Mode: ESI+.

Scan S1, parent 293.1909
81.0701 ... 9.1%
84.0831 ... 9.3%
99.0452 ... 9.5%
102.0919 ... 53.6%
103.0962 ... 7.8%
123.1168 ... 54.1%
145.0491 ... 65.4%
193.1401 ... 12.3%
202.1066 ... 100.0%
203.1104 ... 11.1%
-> Fragments with one fitting formula: 123.1168 C9H15+, 102.0919 C5H12NO+, 81.0701 C6H9+. RT = 3.2 min

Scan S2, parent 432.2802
89.0611 ... 60.8%
90.0645 ... 5.5%
107.0710 ... 3.1%
133.0857 ... 100.0% C6H13O3+ (*CCOCCOCCO)
134.0892 ... 8.7%
177.1116 ... 31.1%
221.1358 ... 4.0%
371.2274 ... 4.3% C16H35O9+ (*OCCOCCOCCOCCOCCOCCOCCOCCO)
415.2539 ... 21.5% C18H39O10+
416.2640 ... 3.2%
-> [M+NH4]+ of C18H38O10, probably Nonaethylene glycol, OCCOCCOCCOCCOCCOCCOCCOCCOCCO. This scan alone may not settle the call. Estimated probability 0.70. RT = 3.5 min.
Candidates for C18H38O10 [M+NH4]+, with the chance of each: Nonaethylene glycol, OCCOCCOCCOCCOCCOCCOCCOCCOCCO, p=0.70; none of these, p=0.30

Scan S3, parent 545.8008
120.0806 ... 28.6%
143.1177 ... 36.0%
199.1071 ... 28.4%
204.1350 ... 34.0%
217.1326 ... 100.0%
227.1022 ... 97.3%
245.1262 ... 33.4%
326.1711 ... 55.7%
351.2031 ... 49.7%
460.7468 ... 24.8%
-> Fragments with one fitting formula: 120.0806 C8H10N+. RT = 4.2 min

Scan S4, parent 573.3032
98.9848 ... 2.8%
155.0105 ... 12.2% C3H8O5P+
173.0205 ... 3.4%
239.2367 ... 3.5%
261.0370 ... 3.1%
313.2736 ... 100.0% C19H37O3+
314.2772 ... 22.4%
315.2795 ... 2.9%
335.0738 ... 2.7%
393.2389 ... 1.3%
-> Probably LPI 16:0, C25H49O12P, as [M+H]+. Estimated probability 0.90. RT = 6.7 min

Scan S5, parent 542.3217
86.0972 ... 7.5% C5H12N+
146.9820 ... 100.0% C2H5NaO4P+
164.9914 ... 5.6%
184.0730 ... 32.5%
337.2733 ... 66.2%
338.2768 ... 16.7%
359.2568 ... 6.0% C21H36NaO3+
483.2486 ... 60.4% C23H41NaO7P+
484.2512 ... 15.6%
542.3204 ... 23.1% precursor
-> Ion C26H50NNaO7P+, likely [M+Na]+ of C26H50NO7P; structure open. Estimated probability 0.99. RT = 6.7 min

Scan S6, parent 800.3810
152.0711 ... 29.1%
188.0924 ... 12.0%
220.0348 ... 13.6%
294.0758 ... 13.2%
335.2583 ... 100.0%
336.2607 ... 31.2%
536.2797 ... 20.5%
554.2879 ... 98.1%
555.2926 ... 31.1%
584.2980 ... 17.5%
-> Fragments with one fitting formula: 152.0711 C8H10NO2+. RT = 6.2 min

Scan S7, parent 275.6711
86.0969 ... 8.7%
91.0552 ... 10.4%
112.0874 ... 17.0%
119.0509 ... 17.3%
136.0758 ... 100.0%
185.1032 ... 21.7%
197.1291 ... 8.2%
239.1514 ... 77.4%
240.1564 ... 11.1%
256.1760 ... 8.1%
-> No annotation. RT = 3.3 min

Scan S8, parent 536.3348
86.0969 ... 2.9%
104.1083 ... 22.7% C5H14NO+
124.9998 ... 3.8%
184.0738 ... 100.0% C5H15NO4P+
185.0737 ... 5.1%
186.0766 ... 3.0%
258.1121 ... 3.5%
500.3149 ... 2.5%
518.3257 ... 22.3% C26H49NO7P+
519.3270 ... 7.8%
-> Ion C26H51NO8P+, likely [M+H]+ of C26H50NO8P; structure open. Estimated probability 0.80. RT = 5.9 min

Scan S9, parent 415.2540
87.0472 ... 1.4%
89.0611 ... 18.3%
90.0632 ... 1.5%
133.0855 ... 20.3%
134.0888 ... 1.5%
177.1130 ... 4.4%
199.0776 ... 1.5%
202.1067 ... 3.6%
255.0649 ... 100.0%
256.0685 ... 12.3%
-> Tentative composition C18H39O10+. This scan alone may not settle the call. Much of the strong signal is not assigned to this ion. RT = 3.5 min

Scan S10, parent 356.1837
86.0972 ... 5.7% C5H12N+
104.1071 ... 20.2% C5H14NO+
125.0009 ... 12.6% C2H6O4P+
166.0656 ... 1.5%
173.1170 ... 11.8% C9H17O3+
184.0732 ... 100.0% C5H15NO4P+
185.0763 ... 5.3%
258.1152 ... 1.6%
338.1730 ... 1.7%
356.1857 ... 8.4% precursor
-> Probably LPC 6:0, C14H30NO7P, as [M+H]+. Estimated probability 0.75. RT = 3.4 min

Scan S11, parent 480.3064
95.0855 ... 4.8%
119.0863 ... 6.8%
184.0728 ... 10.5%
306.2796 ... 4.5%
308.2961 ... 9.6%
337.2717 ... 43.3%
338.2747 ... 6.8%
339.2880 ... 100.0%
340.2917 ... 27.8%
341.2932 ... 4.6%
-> The ion is C23H47NO7P+. RT = 7.3 min

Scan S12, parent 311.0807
92.0504 ... 13.4% C6H6N+ (*c1ccc(N)cc1)
108.0450 ... 29.3% C6H6NO+
154.0607 ... 9.4% C6H8N3O2+ (*Nc1cc(OC)nc(OC)n1)
155.0687 ... 7.1%
156.0118 ... 37.9% C6H6NO2S+ (*S(=O)(=O)c1ccc(N)cc1)
156.0772 ... 100.0% C6H10N3O2+ (*Nc1cc(OC)nc(OC)n1)
173.0586 ... 8.1%
218.0224 ... 7.7%
245.1020 ... 11.9%
311.0807 ... 21.3% precursor
-> [M+H]+ of C12H14N4O4S, probably Sulfadimethoxine, COc1cc(NS(=O)(=O)c2ccc(N)cc2)nc(OC)n1. Estimated probability 0.79. RT = 4.3 min.
Candidates for C12H14N4O4S [M+H]+, with the chance of each: Sulfadimethoxine, COc1cc(NS(=O)(=O)c2ccc(N)cc2)nc(OC)n1, p=0.79; sulphamoprine, COc1cc(OC)nc(NS(=O)(=O)c2ccc(N)cc2)n1, p=0.09; Sulfadoxine, COc1ncnc(NS(=O)(=O)c2ccc(N)cc2)c1OC, p=0.05; none of these, p=0.07

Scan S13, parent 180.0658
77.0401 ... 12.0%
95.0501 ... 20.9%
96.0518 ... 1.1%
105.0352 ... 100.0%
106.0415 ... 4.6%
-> The ion is C9H10NO3+. This scan alone may not settle the call. Much of the strong signal is not assigned to this ion. RT = 1.4 min

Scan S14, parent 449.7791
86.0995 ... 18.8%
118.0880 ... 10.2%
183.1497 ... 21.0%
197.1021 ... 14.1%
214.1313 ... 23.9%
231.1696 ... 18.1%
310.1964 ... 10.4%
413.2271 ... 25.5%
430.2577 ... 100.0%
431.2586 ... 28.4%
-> No annotation. RT = 4.5 min

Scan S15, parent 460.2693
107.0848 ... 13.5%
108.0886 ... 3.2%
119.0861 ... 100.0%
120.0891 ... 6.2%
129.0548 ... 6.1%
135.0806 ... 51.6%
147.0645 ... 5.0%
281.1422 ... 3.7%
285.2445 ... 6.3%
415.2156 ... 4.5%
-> Fragments with one fitting formula: 119.0861 C9H11+. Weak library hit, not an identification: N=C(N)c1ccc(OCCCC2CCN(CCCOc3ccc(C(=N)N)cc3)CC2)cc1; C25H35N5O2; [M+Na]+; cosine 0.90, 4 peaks. RT = 6.3 min

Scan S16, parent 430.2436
99.0448 ... 6.2% C5H7O2+
102.0915 ... 4.1% C5H12NO+
115.0391 ... 12.8% C5H7O3+ (*C(=O)CCC(=O)OC)
123.1162 ... 18.5%
159.0659 ... 34.2% C7H11O4+ (*CCOC(=O)CCC(=O)OC)
176.0927 ... 4.6% C7H14NO4+
216.1231 ... 100.0% C10H18NO4+
217.1262 ... 11.1%
242.1403 ... 6.6% C12H20NO4+
430.2441 ... 9.6% precursor
-> [M+H]+ of C21H35NO8, probably COC(=O)CCC(=O)OCCN1C(C)(C)CC(OC(=O)CCC(=O)OC)CC1(C)C. Estimated probability 0.78. RT = 3.9 min.
Candidates for C21H35NO8 [M+H]+, with the chance of each: COC(=O)CCC(=O)OCCN1C(C)(C)CC(OC(=O)CCC(=O)OC)CC1(C)C, p=0.78; none of these, p=0.22

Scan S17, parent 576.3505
123.1177 ... 21.4% C9H15+
159.0649 ... 52.2% C7H11O4+
183.1489 ... 19.9%
185.1646 ... 24.1% C10H21N2O+
216.1235 ... 100.0% C10H18NO4+
217.1292 ... 20.4%
229.1550 ... 62.2% C11H21N2O3+
230.1143 ... 37.5% C9H16N3O4+
360.1643 ... 70.7% C12H22N7O6+
574.2883 ... 36.9%
-> Tentative composition C28H46N7O6+. This spectrum alone may not be enough to confirm it. Estimated probability 0.61. RT = 4.5 min

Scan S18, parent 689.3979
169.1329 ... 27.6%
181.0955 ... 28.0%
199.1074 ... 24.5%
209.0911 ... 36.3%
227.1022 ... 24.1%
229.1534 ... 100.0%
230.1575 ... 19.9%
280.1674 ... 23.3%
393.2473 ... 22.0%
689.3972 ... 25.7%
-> No confident match or formula. RT = 4.6 min

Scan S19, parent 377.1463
172.0867 ... 15.1% C10H10N3+
200.0815 ... 6.4%
214.0968 ... 11.5%
216.0785 ... 11.8% C11H10N3O2+
243.0882 ... 100.0%
244.0922 ... 21.4%
285.0986 ... 9.9% C14H13N4O3+
357.1211 ... 12.5%
375.1324 ... 16.4%
377.1475 ... 13.2% precursor
-> [M+H]+ of C17H20N4O6; best candidate, uncertain: Riboflavin, Cc1cc2nc3c(=O)[nH]c(=O)nc-3n(CC(O)C(O)C(O)CO)c2cc1C. Class: Pteridines and derivatives. Estimated probability 0.66. RT = 3.4 min.
Candidates for C17H20N4O6 [M+H]+, with the chance of each: Riboflavin, Cc1cc2nc3c(=O)[nH]c(=O)nc-3n(CC(O)C(O)C(O)CO)c2cc1C, p=0.66; Cc1cc2nc3[nH]c(=O)n(CC(O)C(O)C(O)CO)c(=O)c3nc2cc1C, p=0.11; Cc1cc2nc(-c3nnco3)c(=O)n(CC(O)C(O)C(O)CO)c2cc1C, p=0.06; Cc1cccc2c1nc1c(=O)n(C)c(=O)nc-1n2CC(O)C(O)C(O)CO, p=0.05; none of these, p=0.12

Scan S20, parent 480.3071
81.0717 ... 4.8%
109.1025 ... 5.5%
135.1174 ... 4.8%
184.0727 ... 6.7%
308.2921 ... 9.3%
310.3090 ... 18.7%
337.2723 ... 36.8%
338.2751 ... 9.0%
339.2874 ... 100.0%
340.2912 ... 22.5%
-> Tentative composition C23H47NO7P+. This scan alone may not settle the call. RT = 7.3 min

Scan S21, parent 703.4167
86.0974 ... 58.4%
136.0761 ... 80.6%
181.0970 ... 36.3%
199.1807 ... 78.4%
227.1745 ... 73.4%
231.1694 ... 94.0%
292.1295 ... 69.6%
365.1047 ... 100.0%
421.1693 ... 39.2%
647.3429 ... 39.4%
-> Fragments with one fitting formula: 86.0974 C5H12N+. RT = 5.1 min

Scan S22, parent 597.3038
95.0863 ... 3.0%
98.9851 ... 4.8% H4O4P+
109.1018 ... 3.0%
155.0106 ... 13.9% C3H8O5P+
173.0209 ... 5.4% C3H10O6P+
261.0364 ... 4.7%
263.2371 ... 6.0% C18H31O+
335.0737 ... 4.1% C9H20O11P+
337.2738 ... 100.0% C21H37O3+
338.2776 ... 25.1%
-> Tentatively the lipid LPI 18:2 (C27H49O12P, [M+H]+). Estimated probability 0.67. RT = 6.6 min

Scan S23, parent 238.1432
109.0677 ... 4.2%
136.1127 ... 21.2% C9H14N+
137.1145 ... 5.4%
148.0733 ... 16.8%
149.0822 ... 6.4%
150.1278 ... 3.9%
178.1228 ... 100.0% C11H16NO+
179.1268 ... 8.8%
238.1420 ... 13.9% precursor
-> Ion C13H20NO3+, likely [M+H]+ of C13H19NO3; structure open. Estimated probability 0.89. RT = 5.4 min

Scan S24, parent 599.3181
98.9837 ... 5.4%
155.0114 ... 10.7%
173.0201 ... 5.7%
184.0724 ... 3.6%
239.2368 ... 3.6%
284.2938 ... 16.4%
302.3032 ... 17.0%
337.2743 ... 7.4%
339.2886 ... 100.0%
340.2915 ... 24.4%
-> Tentative composition C27H52O12P+. This scan alone may not settle the call. RT = 7.0 min

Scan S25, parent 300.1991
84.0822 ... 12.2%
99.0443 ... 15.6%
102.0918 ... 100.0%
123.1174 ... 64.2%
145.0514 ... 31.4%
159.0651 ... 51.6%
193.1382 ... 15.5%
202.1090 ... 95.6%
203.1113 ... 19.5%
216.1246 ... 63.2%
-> Reads as magnesium adduct ion (MgC12H31NO4Na+). Estimated probability 0.56. RT = 3.5 min

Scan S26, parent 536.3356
104.1084 ... 22.9%
105.1106 ... 2.7%
184.0735 ... 100.0% C5H15NO4P+
185.0773 ... 5.6%
258.1097 ... 6.2%
365.1089 ... 4.2%
500.2480 ... 4.9%
500.3075 ... 4.5%
518.3253 ... 32.3% C26H49NO7P+
519.3272 ... 7.7%
-> Probably PC 18:1, C26H50NO8P, as [M+H]+. This scan alone may not settle the call. Estimated probability 0.78. RT = 5.8 min

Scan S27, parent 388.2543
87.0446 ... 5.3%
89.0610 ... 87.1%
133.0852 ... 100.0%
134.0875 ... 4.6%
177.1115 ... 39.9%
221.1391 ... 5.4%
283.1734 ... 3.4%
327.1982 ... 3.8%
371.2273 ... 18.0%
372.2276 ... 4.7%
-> Tentative composition C16H38NO9+. This scan alone may not settle the call. RT = 3.3 min

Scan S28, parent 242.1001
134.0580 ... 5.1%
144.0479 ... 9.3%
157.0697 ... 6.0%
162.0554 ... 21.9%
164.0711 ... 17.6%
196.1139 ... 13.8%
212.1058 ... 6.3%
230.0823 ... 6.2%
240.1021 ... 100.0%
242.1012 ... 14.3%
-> The ion is C9H17NNaO5+. Another ion of the same compound would help confirm this. Much of the strong signal is not assigned to this ion. RT = 0.6 min

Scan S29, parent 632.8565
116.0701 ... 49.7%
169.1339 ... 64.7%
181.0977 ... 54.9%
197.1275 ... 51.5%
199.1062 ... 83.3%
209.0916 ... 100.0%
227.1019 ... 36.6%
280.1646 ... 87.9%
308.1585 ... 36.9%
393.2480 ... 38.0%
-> Unassigned. RT = 4.3 min

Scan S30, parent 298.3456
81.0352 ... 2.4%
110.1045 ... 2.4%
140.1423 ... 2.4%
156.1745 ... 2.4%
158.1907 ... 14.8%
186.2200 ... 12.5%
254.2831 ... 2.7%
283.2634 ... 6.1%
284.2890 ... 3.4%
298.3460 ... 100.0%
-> Fragments with one fitting formula: 158.1907 C10H24N+, 156.1745 C10H22N+. RT = 7.4 min

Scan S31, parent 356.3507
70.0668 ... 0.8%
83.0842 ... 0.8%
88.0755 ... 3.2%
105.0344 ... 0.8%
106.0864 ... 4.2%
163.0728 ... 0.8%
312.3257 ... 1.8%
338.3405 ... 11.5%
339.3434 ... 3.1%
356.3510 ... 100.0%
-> Mass differences fit H2O to 338.3405. Fragments with one fitting formula: 106.0864 C4H12NO2+, 88.0755 C4H10NO+. RT = 7.3 min

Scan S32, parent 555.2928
98.9847 ... 11.3% H4O4P+
109.1037 ... 4.5%
123.1157 ... 3.3%
155.0107 ... 100.0% C3H8O5P+
239.2388 ... 8.8% C16H31O+
313.2732 ... 35.7%
314.2776 ... 8.6%
317.0671 ... 5.3%
337.2765 ... 3.5%
393.2417 ... 4.0% C19H38O6P+
-> Probably LPI 16:0, C25H49O12P, as [M+H-H2O]+. This scan alone may not settle the call. Estimated probability 0.70. RT = 6.8 min

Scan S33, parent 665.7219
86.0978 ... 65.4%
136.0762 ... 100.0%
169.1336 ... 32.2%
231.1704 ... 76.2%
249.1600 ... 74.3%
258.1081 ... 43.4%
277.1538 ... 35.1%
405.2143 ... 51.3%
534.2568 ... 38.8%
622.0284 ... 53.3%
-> Fragments with one fitting formula: 136.0762 C8H10NO+. RT = 5.0 min

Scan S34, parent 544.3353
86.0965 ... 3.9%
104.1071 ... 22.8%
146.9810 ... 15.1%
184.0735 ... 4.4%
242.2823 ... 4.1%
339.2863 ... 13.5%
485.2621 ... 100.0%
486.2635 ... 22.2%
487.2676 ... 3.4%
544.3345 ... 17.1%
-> The ion is C26H52NNaO7P+. RT = 7.2 min

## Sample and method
Source given for the study: food metagenome
Acquired on: maXis
Method: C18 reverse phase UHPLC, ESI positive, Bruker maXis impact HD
Material: Infant_formula_NFS
Extract: ethanol-water (9:1)
Setting: liquid
Food category: food_source_plant
Title: GFOP - Food - Beverage - Data set 1
